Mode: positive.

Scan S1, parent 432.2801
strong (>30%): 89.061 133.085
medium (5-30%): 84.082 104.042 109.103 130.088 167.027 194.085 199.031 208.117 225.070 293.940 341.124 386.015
Tentative composition C18H42NO10+. RT = 3.0 min

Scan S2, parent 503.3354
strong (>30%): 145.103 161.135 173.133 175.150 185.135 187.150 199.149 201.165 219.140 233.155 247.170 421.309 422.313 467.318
Likely ilexgeninA, CC1CCC2(C(=O)O)CCC3(C)C(=CCC4C5(C)CCC(O)C(C)(C(=O)O)C5CCC43C)C2C1(C)O or a close isomer (C30H46O6, [M+H]+). Class: Prenol lipids. RT = 5.2 min.
Fragment ions: 467.318: C30H43O4+ (loss of 2 H2O); 247.170: C16H23O2+; 233.155: C15H21O2+; 219.140: C14H19O2+; 201.165: C15H21+; 199.149: C15H19+; 187.150: C14H19+; 185.135: C14H17+; 175.150: C13H19+; 173.133: C13H17+; 161.135: C12H17+; 145.103: C11H13+
Ranked candidates for C30H46O6 [M+H]+: 11% ilexgeninA, CC1CCC2(C(=O)O)CCC3(C)C(=CCC4C5(C)CCC(O)C(C)(C(=O)O)C5CCC43C)C2C1(C)O; 5% 16-Hydroxygypsogenic acid, CC1(C)CCC2(C(=O)O)C(O)CC3(C)C(=CCC4C5(C)CCC(O)C(C)(C(=O)O)C5CCC43C)C2C1; 84% other

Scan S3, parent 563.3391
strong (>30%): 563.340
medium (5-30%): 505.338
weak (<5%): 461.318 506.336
Tentative composition C26H52NaO11+. RT = 5.9 min.
Ranked candidates for C26H52O11 [M+Na]+: 40% CCCCCCCCOCCOCCOCCOCCOCCOCCOCCOCCOCC(=O)O; 60% other

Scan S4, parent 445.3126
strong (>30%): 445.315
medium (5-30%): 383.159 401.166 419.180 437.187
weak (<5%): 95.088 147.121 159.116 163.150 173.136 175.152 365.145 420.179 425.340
Low-mass fragments fit 95.088 C7H11+. RT = 6.6 min

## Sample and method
Organism: Mus musculus
Acquired on: maXis
Treatment: control virus (no DREADD) with C21
Material: feces
Time: day 1 of C21
Genotype: TH-Cre
